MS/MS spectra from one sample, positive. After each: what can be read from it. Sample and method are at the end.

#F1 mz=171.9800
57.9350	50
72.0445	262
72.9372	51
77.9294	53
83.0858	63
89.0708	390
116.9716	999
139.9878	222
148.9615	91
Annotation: No confident match or formula. tR 9.7 min.

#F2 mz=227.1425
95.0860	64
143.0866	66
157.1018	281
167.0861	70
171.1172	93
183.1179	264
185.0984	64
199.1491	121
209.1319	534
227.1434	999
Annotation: Composition C16H19O+; not identified further. A better scan would help confirm this. Confidence 0.98. tR 4.6 min.
Peak assignments: 227.1434 C16H19O+ precursor; 209.1319 C16H17+ (loss of H2O); 171.1172 C13H15+ (loss of C3H4O); 167.0861 C13H11+ (loss of C3H8O); 157.1018 C12H13+ (loss of C4H6O); 95.0860 C7H11+

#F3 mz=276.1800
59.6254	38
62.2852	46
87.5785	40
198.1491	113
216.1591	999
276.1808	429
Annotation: C13H26NO5+; most likely C13H25NO5 as [M+H]+. No structure assigned. Confidence 0.96. tR 2.2 min.
Peak assignments: 276.1808 C13H26NO5+ precursor; 216.1591 C11H22NO3+ (loss of C2H4O2); 198.1491 C11H20NO2+ (loss of C2H6O3)

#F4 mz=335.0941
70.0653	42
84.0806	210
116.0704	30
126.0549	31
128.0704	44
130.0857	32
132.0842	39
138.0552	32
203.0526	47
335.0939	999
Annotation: Mass differences fit C5H8O4 to 203.0526. Low-mass fragments fit 128.0704 C6H10NO2+, 126.0549 C6H8NO2+, 116.0704 C5H10NO2+, 84.0806 C5H10N+, 70.0653 C4H8N+. Possible markers: 84.0806 (lysine or pipecolate immonium), 70.0653 (proline immonium). tR 0.3 min.

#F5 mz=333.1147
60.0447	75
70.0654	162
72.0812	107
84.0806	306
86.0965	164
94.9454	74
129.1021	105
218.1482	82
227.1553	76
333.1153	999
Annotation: Low-mass fragments fit 129.1021 C6H13N2O+, 86.0965 C5H12N+, 84.0806 C5H10N+, 72.0812 C4H10N+, 70.0654 C4H8N+, 60.0447 C2H6NO+. Possible markers: 86.0965 (leucine or isoleucine immonium), 84.0806 (lysine or pipecolate immonium), 70.0654 (proline immonium). tR 0.4 min.

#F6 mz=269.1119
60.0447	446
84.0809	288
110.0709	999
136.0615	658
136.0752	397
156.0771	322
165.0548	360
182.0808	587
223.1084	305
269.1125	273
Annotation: [M+H]+ of C12H16N2O5; a weak lead is Ser-Tyr, NC(CO)C(=O)NC(Cc1ccc(O)cc1)C(=O)O or something close to it. Likely class: Carboxylic acids and derivatives. Confidence 0.54. tR 0.4 min.
Chance of each structure for C12H16N2O5 [M+H]+: Ser-Tyr, NC(CO)C(=O)NC(Cc1ccc(O)cc1)C(=O)O: 0.54; other: 0.46
Peak assignments: 269.1125 C12H17N2O5+ precursor; 223.1084 C11H15N2O3+ (loss of CH2O2); 182.0808 C9H12NO3+ (loss of C3H5NO2); 165.0548 C9H9O3+; 136.0752 C8H10NO+; 84.0809 C5H10N+; 60.0447 C2H6NO+

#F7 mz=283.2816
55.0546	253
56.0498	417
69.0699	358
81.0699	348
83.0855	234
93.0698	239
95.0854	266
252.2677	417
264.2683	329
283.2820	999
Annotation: Low-mass fragments fit 83.0855 C6H11+, 81.0699 C6H9+, 69.0699 C5H9+, 56.0498 C3H6N+, 55.0546 C4H7+. tR 5.9 min.

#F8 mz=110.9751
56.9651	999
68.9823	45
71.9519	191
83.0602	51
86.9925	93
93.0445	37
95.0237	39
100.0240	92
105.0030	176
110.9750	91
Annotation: Likely calcium adduct ion: CaC3H3O2+. Confidence 0.53. tR 0.3 min.

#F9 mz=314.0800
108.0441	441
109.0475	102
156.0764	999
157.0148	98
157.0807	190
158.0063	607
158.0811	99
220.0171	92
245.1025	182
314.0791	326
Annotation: Formula candidates: C12H16N3O5S+ 0.61. If right, neutral C12H15N3O5S, [M+H]+. Under C12H16N3O5S+: main product ions: 220.0171 C9H6N3O2S+, 158.0811 C7H12NO3+, 156.0764 C6H10N3O2+, 108.0441 C6H6NO+. tR 3.6 min.

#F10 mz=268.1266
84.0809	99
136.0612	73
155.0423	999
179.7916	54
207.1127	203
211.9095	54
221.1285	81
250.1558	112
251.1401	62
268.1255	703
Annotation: C10H19N3NaO4+; most likely C10H19N3O4 as [M+Na]+. No structure assigned. Confidence 0.84. tR 0.6 min.
Chance of each structure for C10H19N3O4 [M+Na]+: Ile-Asn, CCC(C)C(N)C(=O)NC(CC(N)=O)C(=O)O: 0.09; leucylasparagine, CC(C)CC(N)C(=O)NC(CC(N)=O)C(=O)O: 0.05; other: 0.86
Peak assignments: 268.1255 C10H19N3NaO4+ precursor; 155.0423 C4H8N2NaO3+; 136.0612 C4H10NO4+; 84.0809 C5H10N+

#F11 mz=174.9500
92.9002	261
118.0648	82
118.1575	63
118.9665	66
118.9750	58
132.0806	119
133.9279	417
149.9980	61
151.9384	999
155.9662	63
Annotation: Likely inorganic or metal-containing ion. Confidence 0.80. tR 8.7 min.

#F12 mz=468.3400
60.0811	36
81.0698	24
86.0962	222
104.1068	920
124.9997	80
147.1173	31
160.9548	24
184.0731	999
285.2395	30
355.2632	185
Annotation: Low-mass fragments fit 104.1068 C5H14NO+, 86.0962 C5H12N+. Possible markers: 104.1068 (choline). tR 5.6 min.

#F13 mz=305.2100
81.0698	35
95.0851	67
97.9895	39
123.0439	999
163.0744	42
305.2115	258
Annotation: Tentative composition C19H29O3+. Confidence 0.70. tR 5.7 min.
Peak assignments: 305.2115 C19H29O3+ precursor; 163.0744 C10H11O2+; 123.0439 C7H7O2+; 95.0851 C7H11+

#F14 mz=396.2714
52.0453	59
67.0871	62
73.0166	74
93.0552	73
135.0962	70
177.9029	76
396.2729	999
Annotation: Tentative composition C22H38NO5+. A better scan would help confirm this. tR 3.9 min.

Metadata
Organism: Mus musculus
Instrument: Q Exactive
Latitude and longitude as deposited: 42.06 N, 87.67 W
Treatment: MV
Method: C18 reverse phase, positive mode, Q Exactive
Extract: methanol-water (1:1)
Sleep: ad libitum
Time: necropsy
Material: stool
Strain: C57BL/6N
Project: ONR Primary - Stool
